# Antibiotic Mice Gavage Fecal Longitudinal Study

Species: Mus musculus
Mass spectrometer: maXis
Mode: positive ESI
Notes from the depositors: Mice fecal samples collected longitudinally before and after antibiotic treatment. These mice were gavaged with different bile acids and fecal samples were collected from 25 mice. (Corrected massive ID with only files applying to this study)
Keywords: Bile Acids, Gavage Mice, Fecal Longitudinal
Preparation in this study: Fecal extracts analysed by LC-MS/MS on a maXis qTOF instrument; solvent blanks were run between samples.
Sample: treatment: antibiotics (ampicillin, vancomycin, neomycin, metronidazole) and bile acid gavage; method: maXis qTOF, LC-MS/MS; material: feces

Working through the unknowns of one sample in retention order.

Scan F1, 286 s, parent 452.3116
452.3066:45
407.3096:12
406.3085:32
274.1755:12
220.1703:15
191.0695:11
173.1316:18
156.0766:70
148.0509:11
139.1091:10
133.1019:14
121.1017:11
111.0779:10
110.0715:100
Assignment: C24H42N3O5+; most likely C24H41N3O5 as [M+H]+. No structure assigned. Estimated probability 0.77.
Ranked candidates for C24H41N3O5 [M+H]+: O=C(O)CCCCCCCCCCCCCCCCC(=O)NC(Cc1cnc[nH]1)C(=O)O (in silico): 10%; none of these: 90%
Peak formulas, by exact mass: 110.0715: C5H8N3+; 121.1017: C9H13+; 133.1019: C10H13+; 148.0509: C7H6N3O+; 156.0766: C6H10N3O2+; 173.1316: C13H17+; 191.0695: C11H11O3+; 220.1703: C14H22NO+; 274.1755: C12H24N3O4+; 452.3066: C24H42N3O5+ (precursor)

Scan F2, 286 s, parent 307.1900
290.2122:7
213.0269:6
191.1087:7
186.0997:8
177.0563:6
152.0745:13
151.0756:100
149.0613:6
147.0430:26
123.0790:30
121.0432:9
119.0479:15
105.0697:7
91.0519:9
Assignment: C18H27O4+; most likely C18H26O4 as [M+H]+. No structure assigned. Estimated probability 0.76.
Peak formulas, by exact mass: 105.0697: C8H9+; 151.0756: C9H11O2+

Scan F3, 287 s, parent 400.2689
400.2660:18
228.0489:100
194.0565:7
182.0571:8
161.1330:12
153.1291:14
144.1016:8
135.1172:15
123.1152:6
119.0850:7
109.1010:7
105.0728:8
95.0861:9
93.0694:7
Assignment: Best ion formula, uncertain: C21H38NO6+. A better scan would help confirm this. Much of the strong signal is not assigned to this ion.

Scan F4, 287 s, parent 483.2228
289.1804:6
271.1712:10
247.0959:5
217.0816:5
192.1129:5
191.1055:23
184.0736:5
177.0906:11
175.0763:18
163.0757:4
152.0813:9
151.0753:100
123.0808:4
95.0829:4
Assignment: Best ion formula, uncertain: C24H35O10+. Another ion of the same compound would help confirm this. Estimated probability 0.77.
Peak formulas, by exact mass: 151.0753: C9H11O2+; 175.0763: C11H11O2+; 177.0906: C11H13O2+; 247.0959: C14H15O4+; 289.1804: C18H25O3+

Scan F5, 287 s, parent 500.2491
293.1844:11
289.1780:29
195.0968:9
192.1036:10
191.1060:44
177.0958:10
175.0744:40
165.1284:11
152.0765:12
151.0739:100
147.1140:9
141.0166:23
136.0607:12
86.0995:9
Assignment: The ion is C24H38NO10+. A better scan would help confirm this.

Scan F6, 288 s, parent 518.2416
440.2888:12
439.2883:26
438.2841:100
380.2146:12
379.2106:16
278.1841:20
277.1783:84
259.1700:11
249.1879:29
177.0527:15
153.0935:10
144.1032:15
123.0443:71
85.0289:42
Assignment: Precursor loses SO3 to 438.2841. Low-mass fragments fit 123.0443 C7H7O2+, 85.0289 C4H5O2+. No confident formula. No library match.

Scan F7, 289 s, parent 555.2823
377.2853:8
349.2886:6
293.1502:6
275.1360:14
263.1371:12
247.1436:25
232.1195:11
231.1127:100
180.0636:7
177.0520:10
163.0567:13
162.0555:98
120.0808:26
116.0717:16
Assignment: C29H39N4O7+; most likely C29H38N4O7 as [M+H]+. No structure assigned. Estimated probability 0.83.
Ranked candidates for C29H38N4O7 [M+H]+: CC(C)CC(N)C(=O)NC(C(=O)NC(Cc1ccccc1)C(=O)N1CCCC1C(=O)O)C(O)c1ccc(O)cc1 (in silico): 14%; CC(C)CC(NC(=O)C(N)C(O)c1ccc(O)cc1)C(=O)NC(Cc1ccccc1)C(=O)N1CCCC1C(=O)O (in silico): 3%; none of these: 83%
Peak formulas, by exact mass: 120.0808: C8H10N+; 162.0555: C9H8NO2+; 231.1127: C13H15N2O2+; 247.1436: C14H19N2O2+; 275.1360: C10H19N4O5+; 293.1502: C15H21N2O4+; 349.2886: C26H37+; 377.2853: C27H37O+

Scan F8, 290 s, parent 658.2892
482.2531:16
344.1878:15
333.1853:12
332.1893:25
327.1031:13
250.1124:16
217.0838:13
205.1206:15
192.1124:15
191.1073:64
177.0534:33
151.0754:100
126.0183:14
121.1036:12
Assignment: Low-mass fragments fit 126.0183 C5H4NO3+. No confident formula. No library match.

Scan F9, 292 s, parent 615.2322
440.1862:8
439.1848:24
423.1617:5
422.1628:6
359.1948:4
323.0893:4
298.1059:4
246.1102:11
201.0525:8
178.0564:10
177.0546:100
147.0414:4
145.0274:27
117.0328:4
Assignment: Best ion formula, uncertain: C34H35N2O9+. Estimated probability 0.66.
Peak formulas, by exact mass: 117.0328: C8H5O+; 177.0546: C10H9O3+; 439.1848: C24H27N2O6+

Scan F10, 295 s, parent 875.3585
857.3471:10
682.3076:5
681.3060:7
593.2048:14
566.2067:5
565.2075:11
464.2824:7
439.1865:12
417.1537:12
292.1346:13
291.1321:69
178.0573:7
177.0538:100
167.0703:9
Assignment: Best ion formula, uncertain: C46H55N2O15+. Estimated probability 0.53.
Peak formulas, by exact mass: 167.0703: C9H11O3+; 177.0538: C10H9O3+; 417.1537: C22H25O8+; 439.1865: C24H27N2O6+; 565.2075: C31H33O10+; 566.2067: C23H36NO15+; 593.2048: C35H31NO8+•; 681.3060: C41H45O9+; 682.3076: C33H48NO14+; 857.3471: C46H53N2O14+

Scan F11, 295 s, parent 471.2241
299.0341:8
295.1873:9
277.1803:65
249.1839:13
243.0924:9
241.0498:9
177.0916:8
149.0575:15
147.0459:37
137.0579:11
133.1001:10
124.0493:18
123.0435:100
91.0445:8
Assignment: Best ion formula, uncertain: C23H35O10+. A better scan would help confirm this. Estimated probability 0.60.
Peak formulas, by exact mass: 123.0435: C7H7O2+; 177.0916: C11H13O2+; 241.0498: C14H9O4+; 277.1803: C17H25O3+

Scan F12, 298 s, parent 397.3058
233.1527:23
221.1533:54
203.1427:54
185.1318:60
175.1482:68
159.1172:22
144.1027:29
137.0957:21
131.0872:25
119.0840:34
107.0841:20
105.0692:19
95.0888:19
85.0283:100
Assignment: Best ion formula, uncertain: C22H41N2O4+. This spectrum alone may not be enough to confirm it. Estimated probability 0.63.
Peak formulas, by exact mass: 85.0283: C4H5O2+; 105.0692: C8H9+; 137.0957: C9H13O+; 144.1027: C7H14NO2+; 159.1172: C12H15+; 175.1482: C13H19+; 185.1318: C14H17+; 203.1427: C14H19O+; 221.1533: C14H21O2+

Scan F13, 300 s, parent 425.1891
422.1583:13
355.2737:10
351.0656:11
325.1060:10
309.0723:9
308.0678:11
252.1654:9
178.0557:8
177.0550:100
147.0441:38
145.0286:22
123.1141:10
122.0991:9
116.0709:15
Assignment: Low-mass fragments fit 116.0709 C5H10NO2+. No confident formula. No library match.

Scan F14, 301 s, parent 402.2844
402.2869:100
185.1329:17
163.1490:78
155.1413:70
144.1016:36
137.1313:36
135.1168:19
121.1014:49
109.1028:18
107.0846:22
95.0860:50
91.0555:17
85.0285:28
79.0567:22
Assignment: Low-mass fragments fit 144.1016 C7H14NO2+, 135.1168 C10H15+, 121.1014 C9H13+, 95.0860 C7H11+, 85.0285 C4H5O2+. No confident formula. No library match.

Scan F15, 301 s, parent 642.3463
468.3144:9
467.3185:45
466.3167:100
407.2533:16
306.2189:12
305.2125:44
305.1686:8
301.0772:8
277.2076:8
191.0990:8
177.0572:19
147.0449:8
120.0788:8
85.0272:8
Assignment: C32H52NO12+; most likely C32H51NO12 as [M+H]+. No structure assigned. A better scan would help confirm this. Estimated probability 0.75.
Ranked candidates for C32H51NO12 [M+H]+: C[N+](C)(C)CC(CC(=O)[O-])OC(=O)CCCCCCCCCCCCc1cc(O)cc(OC2OC(C(=O)O)C(O)C(O)C2O)c1 (in silico): 12%; none of these: 88%
Peak formulas, by exact mass: 147.0449: C9H7O2+; 177.0572: C13H7N+•; 301.0772: C9H17O11+; 466.3167: C26H44NO6+

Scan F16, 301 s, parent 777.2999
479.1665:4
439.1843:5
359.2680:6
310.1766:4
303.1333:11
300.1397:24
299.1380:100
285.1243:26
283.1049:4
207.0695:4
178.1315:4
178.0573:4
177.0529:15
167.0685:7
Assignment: Best ion formula, uncertain: C39H45N4O13+. A better scan would help confirm this. Estimated probability 0.71.
Peak formulas, by exact mass: 177.0529: C8H7N3O2+•; 285.1243: C16H17N2O3+; 299.1380: C17H19N2O3+; 303.1333: C16H19N2O4+; 359.2680: C22H35N2O2+

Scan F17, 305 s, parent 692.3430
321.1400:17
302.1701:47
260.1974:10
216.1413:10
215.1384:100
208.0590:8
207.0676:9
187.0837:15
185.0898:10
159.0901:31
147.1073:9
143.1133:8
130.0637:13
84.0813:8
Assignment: Low-mass fragments fit 84.0813 C5H10N+. No confident formula. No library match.

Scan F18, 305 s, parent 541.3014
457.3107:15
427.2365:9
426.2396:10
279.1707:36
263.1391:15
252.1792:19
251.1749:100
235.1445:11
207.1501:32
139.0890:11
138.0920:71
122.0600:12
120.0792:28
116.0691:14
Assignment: Best ion formula, uncertain: C29H41N4O6+. A better scan would help confirm this. Estimated probability 0.73.
Peak formulas, by exact mass: 122.0600: C7H8NO+; 138.0920: C8H12NO+; 207.1501: C12H19N2O+; 235.1445: C13H19N2O2+; 251.1749: C14H23N2O2+; 263.1391: C14H19N2O3+; 279.1707: C15H23N2O3+; 426.2396: C24H32N3O4+; 427.2365: C28H31N2O2+

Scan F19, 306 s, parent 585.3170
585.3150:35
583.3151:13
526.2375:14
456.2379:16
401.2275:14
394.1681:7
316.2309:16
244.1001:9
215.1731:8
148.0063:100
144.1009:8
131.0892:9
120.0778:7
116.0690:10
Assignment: Best ion formula, uncertain: C27H50N2NaO8S+. Another ion of the same compound would help confirm this. Estimated probability 0.68.
Peak formulas, by exact mass: 120.0778: C6H11NNa+; 131.0892: C7H15S+; 148.0063: C4H6NO3S+; 244.1001: C11H18NO3S+; 316.2309: C17H34NO2S+; 401.2275: C19H33N2O7+; 456.2379: C21H39NNaO6S+; 585.3150: C27H50N2NaO8S+ (precursor)

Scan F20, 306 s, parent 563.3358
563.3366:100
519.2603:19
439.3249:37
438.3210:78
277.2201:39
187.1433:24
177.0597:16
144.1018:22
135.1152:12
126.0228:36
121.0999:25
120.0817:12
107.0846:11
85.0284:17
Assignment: Best ion formula, uncertain: C27H51N2O8S+. A better scan would help confirm this. Estimated probability 0.70.
Ranked candidates for C27H50N2O8S [M+H]+: C[N+](C)(C)CC(CC(=O)[O-])OC(=O)CCCCCCCC=CCCCCCCCC(=O)NCCS(=O)(=O)O (in silico): 11%; none of these: 89%
Peak formulas, by exact mass: 85.0284: C4H5O2+; 107.0846: C8H11+; 120.0817: C8H10N+; 126.0228: C2H8NO3S+; 144.1018: C7H14NO2+; 177.0597: C10H11NS+•; 187.1433: C9H19N2O2+; 277.2201: C15H33O2S+; 438.3210: C25H44NO5+; 563.3366: C27H51N2O8S+ (precursor)

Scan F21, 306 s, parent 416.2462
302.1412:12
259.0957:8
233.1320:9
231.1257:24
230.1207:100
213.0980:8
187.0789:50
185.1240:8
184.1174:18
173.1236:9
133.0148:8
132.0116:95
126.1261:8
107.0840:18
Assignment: Best ion formula, uncertain: C21H38NO5S+. A better scan would help confirm this. Estimated probability 0.75.
Peak formulas, by exact mass: 187.0789: C9H15O2S+; 230.1207: C11H20NO2S+; 302.1412: C14H24NO4S+

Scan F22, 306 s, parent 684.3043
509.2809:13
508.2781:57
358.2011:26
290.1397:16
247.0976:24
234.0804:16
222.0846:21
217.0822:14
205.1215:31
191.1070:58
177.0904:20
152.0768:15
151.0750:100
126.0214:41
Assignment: Best ion formula, uncertain: C33H50NO12S+. Estimated probability 0.58.
Ranked candidates for C33H49NO12S [M+H]+: CC(=CCCC1(C)CCc2cc(OC3OC(C(=O)O)C(O)C(O)C3O)c(C)c(C)c2O1)CCC=C(C)CCC(=O)NCCS(=O)(=O)O (in silico): 14%; none of these: 86%
Peak formulas, by exact mass: 126.0214: C2H8NO3S+; 151.0750: C9H11O2+; 177.0904: C11H13O2+; 191.1070: C12H15O2+; 205.1215: C13H17O2+; 234.0804: C9H16NO4S+; 290.1397: C16H20NO4+; 358.2011: C21H28NO4+

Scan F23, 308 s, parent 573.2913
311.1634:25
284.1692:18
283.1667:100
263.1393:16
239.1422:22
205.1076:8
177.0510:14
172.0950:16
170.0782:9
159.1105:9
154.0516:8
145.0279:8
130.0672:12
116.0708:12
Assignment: Best ion formula, uncertain: C29H41N4O8+.

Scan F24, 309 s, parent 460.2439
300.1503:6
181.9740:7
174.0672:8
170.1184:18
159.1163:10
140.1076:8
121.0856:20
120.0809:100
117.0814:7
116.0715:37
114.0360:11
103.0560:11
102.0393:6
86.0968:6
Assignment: Low-mass fragments fit 159.1163 C12H15+, 140.1076 C8H14NO+, 120.0809 C8H10N+, 86.0968 C5H12N+. Commonly read as 120.0809 (phenylalanine immonium), though other structures fit. No confident formula. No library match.

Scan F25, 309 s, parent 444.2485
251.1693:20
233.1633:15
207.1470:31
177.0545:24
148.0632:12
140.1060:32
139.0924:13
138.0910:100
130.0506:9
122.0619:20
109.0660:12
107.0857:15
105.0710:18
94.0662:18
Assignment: Low-mass fragments fit 138.0910 C8H12NO+, 107.0857 C8H11+. No confident formula. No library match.

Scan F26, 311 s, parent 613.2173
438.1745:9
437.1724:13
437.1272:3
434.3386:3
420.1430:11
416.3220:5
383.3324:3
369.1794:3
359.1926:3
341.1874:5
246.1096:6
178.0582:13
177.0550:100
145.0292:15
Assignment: Best ion formula, uncertain: C34H33N2O9+. Estimated probability 0.63.
Peak formulas, by exact mass: 145.0292: C9H5O2+; 177.0550: C10H9O3+; 420.1430: C24H22NO6+; 437.1724: C24H25N2O6+

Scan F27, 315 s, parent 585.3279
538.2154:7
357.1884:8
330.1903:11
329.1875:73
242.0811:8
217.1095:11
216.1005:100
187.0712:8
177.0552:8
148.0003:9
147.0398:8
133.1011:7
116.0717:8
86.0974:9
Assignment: Low-mass fragments fit 133.1011 C10H13+. No confident formula. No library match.

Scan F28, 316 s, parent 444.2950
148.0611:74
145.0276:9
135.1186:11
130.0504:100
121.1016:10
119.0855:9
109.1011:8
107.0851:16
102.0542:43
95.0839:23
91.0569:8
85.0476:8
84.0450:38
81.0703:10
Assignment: Tentatively 2-(17-carboxyheptadecanoylamino)pentanedioic acid, O=C(O)CCCCCCCCCCCCCCCCC(=O)NC(CCC(=O)O)C(=O)O or a related isomer (C23H41NO7, [M+H]+). Estimated probability 0.52.
Ranked candidates for C23H41NO7 [M+H]+: 2-(17-carboxyheptadecanoylamino)pentanedioic acid, O=C(O)CCCCCCCCCCCCCCCCC(=O)NC(CCC(=O)O)C(=O)O: 17%; O=C(O)CCC(NC(=O)CCCCCCCC1OC1CCCCCCCCO)C(=O)O (in silico): 5%; CCCCCCC(O)CC1OC1CCCCCCCC(=O)NC(CCC(=O)O)C(=O)O (in silico): 4%; none of these: 74%
Peak formulas, by exact mass: 81.0703: C6H9+; 84.0450: C4H6NO+; 102.0542: C4H8NO2+; 107.0851: C8H11+; 109.1011: C8H13+; 119.0855: C9H11+; 121.1016: C9H13+; 130.0504: C5H8NO3+; 145.0276: C9H5O2+; 148.0611: C5H10NO4+

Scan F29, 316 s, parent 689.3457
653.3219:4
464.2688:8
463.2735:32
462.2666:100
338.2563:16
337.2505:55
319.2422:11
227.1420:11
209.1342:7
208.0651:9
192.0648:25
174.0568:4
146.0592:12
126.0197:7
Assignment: Best ion formula, uncertain: C36H53N2O9S+. Estimated probability 0.53.
Ranked candidates for C36H52N2O9S [M+H]+: CC(CCC(=O)NCCS(=O)(=O)O)C1CCC2C3C(O)CC4CC(OC(=O)CC5C(=O)Nc6ccccc65)CCC4(C)C3CC(O)C12C (in silico): 16%; none of these: 84%
Peak formulas, by exact mass: 146.0592: C9H8NO+; 192.0648: C10H10NO3+; 462.2666: C26H40NO4S+; 463.2735: C23H43O7S+
